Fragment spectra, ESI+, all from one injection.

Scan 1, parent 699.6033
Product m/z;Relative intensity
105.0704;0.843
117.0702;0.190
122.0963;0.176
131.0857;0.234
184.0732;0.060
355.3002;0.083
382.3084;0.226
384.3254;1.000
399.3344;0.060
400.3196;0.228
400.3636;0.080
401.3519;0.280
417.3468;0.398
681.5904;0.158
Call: Ion formula probably C44H79N2O4+. Elutes at 22.3 min.
Peak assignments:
- 355.3002: C25H39O+
- 131.0857: C10H11+
- 122.0963: C8H12N+
- 117.0702: C9H9+
- 105.0704: C8H9+
Ranked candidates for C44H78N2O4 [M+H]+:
- 0.15 CCCCCCC(O)CC=CCCCCCCCC(=O)NCc1cccc(CNC(=O)CCCCCCCCCCC(O)CCCCCC)c1 (in silico)
- 0.85 none of these

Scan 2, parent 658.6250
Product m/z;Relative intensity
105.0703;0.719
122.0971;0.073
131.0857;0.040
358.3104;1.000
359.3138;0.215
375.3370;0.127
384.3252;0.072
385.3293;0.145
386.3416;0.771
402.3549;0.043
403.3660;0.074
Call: By mass alone: 122.0971 C8H12N+, 105.0703 C8H9+. No confident formula. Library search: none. Elutes at 22.2 min.

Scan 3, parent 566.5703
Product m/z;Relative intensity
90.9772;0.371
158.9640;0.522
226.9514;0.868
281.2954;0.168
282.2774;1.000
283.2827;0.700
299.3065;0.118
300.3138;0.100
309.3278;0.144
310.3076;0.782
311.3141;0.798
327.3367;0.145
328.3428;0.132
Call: The ion is C36H73N2O2+. What was isolated is the M+1 isotope of that ion. Elutes at 22.6 min.

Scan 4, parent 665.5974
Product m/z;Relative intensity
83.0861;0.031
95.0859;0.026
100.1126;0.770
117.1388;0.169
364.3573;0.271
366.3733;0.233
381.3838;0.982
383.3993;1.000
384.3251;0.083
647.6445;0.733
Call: By mass alone: 117.1388 C6H17N2+, 100.1126 C6H14N+. No confident formula. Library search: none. Elutes at 22.1 min.

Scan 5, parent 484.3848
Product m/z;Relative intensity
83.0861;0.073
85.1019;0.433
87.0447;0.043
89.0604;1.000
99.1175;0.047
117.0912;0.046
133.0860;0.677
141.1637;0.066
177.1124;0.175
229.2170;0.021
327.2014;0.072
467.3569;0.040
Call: [M+NH4]+ of C24H50O8; a weak lead is CCCCCCCCCCOCCOCCOCCOCCOCCOCCOCCO or something close to it. Class: Organooxygen compounds. Elutes at 22.4 min.
Peak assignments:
- 177.1124: C8H17O4+
- 141.1637: C10H21+
- 133.0860: C6H13O3+
- 117.0912: C6H13O2+
- 99.1175: C7H15+
- 89.0604: C4H9O2+
- 87.0447: C4H7O2+
- 85.1019: C6H13+
- 83.0861: C6H11+
Ranked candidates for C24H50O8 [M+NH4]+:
- 0.54 CCCCCCCCCCOCCOCCOCCOCCOCCOCCOCCO
- 0.46 none of these

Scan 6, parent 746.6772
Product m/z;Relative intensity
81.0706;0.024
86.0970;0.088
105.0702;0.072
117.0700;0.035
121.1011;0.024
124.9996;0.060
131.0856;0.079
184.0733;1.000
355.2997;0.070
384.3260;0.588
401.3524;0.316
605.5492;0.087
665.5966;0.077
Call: By mass alone: 131.0856 C10H11+, 105.0702 C8H9+, 86.0970 C5H12N+. No confident formula. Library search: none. Elutes at 22.6 min.

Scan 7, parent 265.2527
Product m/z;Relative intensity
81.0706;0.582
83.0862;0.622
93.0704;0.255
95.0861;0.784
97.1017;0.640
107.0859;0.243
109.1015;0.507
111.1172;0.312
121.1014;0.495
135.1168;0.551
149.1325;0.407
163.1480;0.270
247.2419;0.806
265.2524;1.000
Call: The ion is C18H33O+. Class: Fatty Acyls. Elutes at 22.1 min.
Peak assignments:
- 265.2524: C18H33O+ (precursor)
- 163.1480: C12H19+
- 149.1325: C11H17+
- 135.1168: C10H15+
- 121.1014: C9H13+
- 111.1172: C8H15+
- 109.1015: C8H13+
- 107.0859: C8H11+
- 97.1017: C7H13+
- 95.0861: C7H11+
- 93.0704: C7H9+
- 83.0862: C6H11+
- 81.0706: C6H9+

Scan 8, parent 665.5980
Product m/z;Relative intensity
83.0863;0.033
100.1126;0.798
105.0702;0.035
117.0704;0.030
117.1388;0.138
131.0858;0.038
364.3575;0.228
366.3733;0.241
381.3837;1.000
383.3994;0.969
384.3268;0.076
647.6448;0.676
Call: By mass alone: 117.1388 C6H17N2+, 100.1126 C6H14N+. No confident formula. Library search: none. Elutes at 22.5 min.

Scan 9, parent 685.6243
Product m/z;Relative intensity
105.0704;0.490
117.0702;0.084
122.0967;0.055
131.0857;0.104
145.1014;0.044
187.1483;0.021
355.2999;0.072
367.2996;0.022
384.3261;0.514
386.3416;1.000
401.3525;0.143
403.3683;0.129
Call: Ion formula probably C44H81N2O3+. Elutes at 22.4 min.

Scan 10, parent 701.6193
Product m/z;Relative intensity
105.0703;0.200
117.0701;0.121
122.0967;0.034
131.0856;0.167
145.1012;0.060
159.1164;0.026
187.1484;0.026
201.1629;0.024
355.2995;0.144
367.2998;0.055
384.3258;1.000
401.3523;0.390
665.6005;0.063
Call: Ion formula probably C44H81N2O4+. Class: Fatty Acyls. Elutes at 22.6 min.
Peak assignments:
- 665.6005: C44H77N2O2+
- 145.1012: C11H13+
- 131.0856: C10H11+
- 117.0701: C9H9+
- 105.0703: C8H9+
Ranked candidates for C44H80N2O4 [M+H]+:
- 0.42 CCCCCCC(O)CCCCCCCCCCC(=O)NCc1cccc(CNC(=O)CCCCCCCCCCC(O)CCCCCC)c1
- 0.58 none of these

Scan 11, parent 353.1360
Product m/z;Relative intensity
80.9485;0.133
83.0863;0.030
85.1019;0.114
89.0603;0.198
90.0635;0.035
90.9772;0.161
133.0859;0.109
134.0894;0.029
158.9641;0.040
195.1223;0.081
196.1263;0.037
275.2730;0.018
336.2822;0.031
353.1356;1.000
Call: By mass alone: 89.0603 C4H9O2+, 85.1019 C6H13+, 83.0863 C6H11+. Often a marker: 89.0603 (polyethylene glycol unit); isomers are possible. No confident formula. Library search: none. Elutes at 22.6 min.

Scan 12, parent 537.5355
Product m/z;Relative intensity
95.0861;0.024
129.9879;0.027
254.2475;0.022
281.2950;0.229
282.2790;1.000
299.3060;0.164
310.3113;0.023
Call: The ion is C34H69N2O2+. Elutes at 22.3 min.

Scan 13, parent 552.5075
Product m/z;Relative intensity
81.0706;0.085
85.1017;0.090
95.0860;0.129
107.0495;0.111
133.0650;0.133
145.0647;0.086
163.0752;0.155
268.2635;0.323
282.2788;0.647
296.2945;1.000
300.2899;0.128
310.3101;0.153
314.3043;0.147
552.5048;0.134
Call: The ion is C35H67O4+. What was isolated is the M+1 isotope of that ion. Elutes at 22.6 min.

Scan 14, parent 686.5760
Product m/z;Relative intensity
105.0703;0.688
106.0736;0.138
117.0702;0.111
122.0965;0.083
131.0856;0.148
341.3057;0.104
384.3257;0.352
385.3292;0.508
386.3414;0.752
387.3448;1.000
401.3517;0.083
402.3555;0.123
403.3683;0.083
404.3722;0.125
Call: By mass alone: 131.0856 C10H11+, 122.0965 C8H12N+, 117.0702 C9H9+, 105.0703 C8H9+. No confident formula. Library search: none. Elutes at 22.6 min.

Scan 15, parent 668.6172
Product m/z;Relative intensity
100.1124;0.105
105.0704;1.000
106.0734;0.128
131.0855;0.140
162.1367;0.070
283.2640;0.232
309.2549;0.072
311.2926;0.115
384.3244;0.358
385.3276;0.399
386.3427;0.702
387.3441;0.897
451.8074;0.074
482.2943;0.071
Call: By mass alone: 131.0855 C10H11+, 105.0704 C8H9+, 100.1124 C6H14N+. No confident formula. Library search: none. Elutes at 22.5 min.

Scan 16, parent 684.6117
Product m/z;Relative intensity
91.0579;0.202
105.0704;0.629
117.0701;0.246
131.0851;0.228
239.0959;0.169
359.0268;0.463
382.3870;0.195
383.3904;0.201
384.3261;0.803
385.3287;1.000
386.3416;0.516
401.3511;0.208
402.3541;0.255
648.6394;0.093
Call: By mass alone: 117.0701 C9H9+, 105.0704 C8H9+. No confident formula. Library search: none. Elutes at 22.4 min.

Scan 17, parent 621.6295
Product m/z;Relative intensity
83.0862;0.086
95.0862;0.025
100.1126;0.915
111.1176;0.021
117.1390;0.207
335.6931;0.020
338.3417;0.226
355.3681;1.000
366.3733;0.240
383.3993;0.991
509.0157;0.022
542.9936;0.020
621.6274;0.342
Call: Likely formula C40H80N2O2 ([M+H]+, ion C40H81N2O2+). Elutes at 22.2 min.

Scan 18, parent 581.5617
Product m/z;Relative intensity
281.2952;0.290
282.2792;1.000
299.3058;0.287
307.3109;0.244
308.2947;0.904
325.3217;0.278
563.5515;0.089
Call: Likely formula C36H72N2O3 ([M+H]+, ion C36H73N2O3+). Elutes at 22.4 min.

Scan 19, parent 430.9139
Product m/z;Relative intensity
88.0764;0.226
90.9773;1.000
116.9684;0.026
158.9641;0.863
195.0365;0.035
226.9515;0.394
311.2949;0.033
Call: Probably not a sample metabolite as such: salt cluster ion, C6H6O12Na7+. Elutes at 22.2 min.

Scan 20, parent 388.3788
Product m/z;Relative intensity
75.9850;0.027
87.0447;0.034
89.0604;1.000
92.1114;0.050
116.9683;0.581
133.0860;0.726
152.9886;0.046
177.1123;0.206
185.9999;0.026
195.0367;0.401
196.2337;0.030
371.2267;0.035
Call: By mass alone: 133.0860 C6H13O3+, 89.0604 C4H9O2+. Often a marker: 133.0860 (polyethylene glycol unit), 89.0604 (polyethylene glycol unit); isomers are possible. No confident formula. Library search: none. Elutes at 22.4 min.

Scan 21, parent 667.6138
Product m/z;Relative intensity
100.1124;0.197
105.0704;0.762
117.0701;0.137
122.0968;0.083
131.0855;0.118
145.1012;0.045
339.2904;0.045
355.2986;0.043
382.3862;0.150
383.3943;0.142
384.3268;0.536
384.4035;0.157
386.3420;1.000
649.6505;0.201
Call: By mass alone: 122.0968 C8H12N+, 117.0701 C9H9+, 105.0704 C8H9+, 100.1124 C6H14N+. No confident formula. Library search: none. Elutes at 22.5 min.

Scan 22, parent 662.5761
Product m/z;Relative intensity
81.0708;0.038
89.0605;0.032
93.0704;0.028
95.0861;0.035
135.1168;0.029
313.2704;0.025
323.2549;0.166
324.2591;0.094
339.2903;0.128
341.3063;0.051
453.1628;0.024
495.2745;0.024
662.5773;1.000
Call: By mass alone: 95.0861 C7H11+, 93.0704 C7H9+, 89.0605 C4H9O2+, 81.0708 C6H9+. Often a marker: 89.0605 (polyethylene glycol unit); isomers are possible. No confident formula. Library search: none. Elutes at 22.4 min.

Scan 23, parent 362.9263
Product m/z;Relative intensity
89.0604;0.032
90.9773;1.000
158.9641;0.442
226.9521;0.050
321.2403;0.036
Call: Probably not a sample metabolite as such: salt cluster ion, C5H5O10Na6+. Elutes at 22.2 min.

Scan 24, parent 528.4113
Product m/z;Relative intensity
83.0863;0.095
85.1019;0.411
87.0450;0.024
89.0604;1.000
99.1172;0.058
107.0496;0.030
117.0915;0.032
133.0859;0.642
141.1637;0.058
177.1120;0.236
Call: [M+NH4]+ of C26H54O9; a weak lead is CCCCCCCCCCOCCOCCOCCOCCOCCOCCOCCOCCO or something close to it. Class: Organooxygen compounds. Elutes at 22.6 min.
Peak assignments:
- 177.1120: C8H17O4+
- 141.1637: C10H21+
- 133.0859: C6H13O3+
- 99.1172: C7H15+
- 89.0604: C4H9O2+
- 85.1019: C6H13+
- 83.0863: C6H11+
Ranked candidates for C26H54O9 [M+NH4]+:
- 0.47 CCCCCCCCCCOCCOCCOCCOCCOCCOCCOCCOCCO
- 0.08 CC(C)CCCCCCCOCCOCCOCCOCCOCCOCCOCCOCCO
- 0.04 CCCCCC(CCC)COCCOCCOCCOCCOCCOCCOCCOCCO
- 0.41 none of these

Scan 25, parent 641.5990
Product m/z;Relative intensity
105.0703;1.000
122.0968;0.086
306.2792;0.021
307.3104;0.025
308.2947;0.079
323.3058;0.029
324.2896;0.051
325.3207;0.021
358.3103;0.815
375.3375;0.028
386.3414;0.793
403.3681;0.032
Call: Likely formula C42H76N2O2 ([M+H]+, ion C42H77N2O2+). Elutes at 22.5 min.

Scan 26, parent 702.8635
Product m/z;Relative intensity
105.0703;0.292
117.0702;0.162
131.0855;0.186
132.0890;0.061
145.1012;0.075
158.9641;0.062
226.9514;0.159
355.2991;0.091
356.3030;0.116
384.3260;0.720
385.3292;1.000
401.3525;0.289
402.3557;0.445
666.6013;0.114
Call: By mass alone: 117.0702 C9H9+, 105.0703 C8H9+. No confident formula. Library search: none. Elutes at 22.6 min.

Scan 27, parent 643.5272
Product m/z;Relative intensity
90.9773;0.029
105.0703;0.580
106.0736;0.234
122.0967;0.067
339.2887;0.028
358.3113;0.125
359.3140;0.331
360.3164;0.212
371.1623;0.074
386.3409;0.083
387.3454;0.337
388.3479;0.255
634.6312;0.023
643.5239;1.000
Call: By mass alone: 122.0967 C8H12N+, 105.0703 C8H9+. No confident formula. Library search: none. Elutes at 22.3 min.

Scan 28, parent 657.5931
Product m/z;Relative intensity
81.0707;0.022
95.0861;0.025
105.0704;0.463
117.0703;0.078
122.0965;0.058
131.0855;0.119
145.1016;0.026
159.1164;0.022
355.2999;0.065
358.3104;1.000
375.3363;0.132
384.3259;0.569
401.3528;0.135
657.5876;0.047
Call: Ion formula probably C42H77N2O3+. Elutes at 22.4 min.

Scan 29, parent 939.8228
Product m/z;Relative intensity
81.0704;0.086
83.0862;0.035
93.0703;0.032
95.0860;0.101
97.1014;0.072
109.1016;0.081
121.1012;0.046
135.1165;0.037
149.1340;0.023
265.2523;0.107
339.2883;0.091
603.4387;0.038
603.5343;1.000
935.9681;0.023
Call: By mass alone: 109.1016 C8H13+, 97.1014 C7H13+, 95.0860 C7H11+, 81.0704 C6H9+. No confident formula. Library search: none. Elutes at 22.2 min.

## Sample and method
Source: Homo sapiens
MS platform: Exactive (Thermo Scientific)
Extract: chloroform/methanol
Strain: HepG2
Treatment: palmitate
Material: hepatoma cells
Title: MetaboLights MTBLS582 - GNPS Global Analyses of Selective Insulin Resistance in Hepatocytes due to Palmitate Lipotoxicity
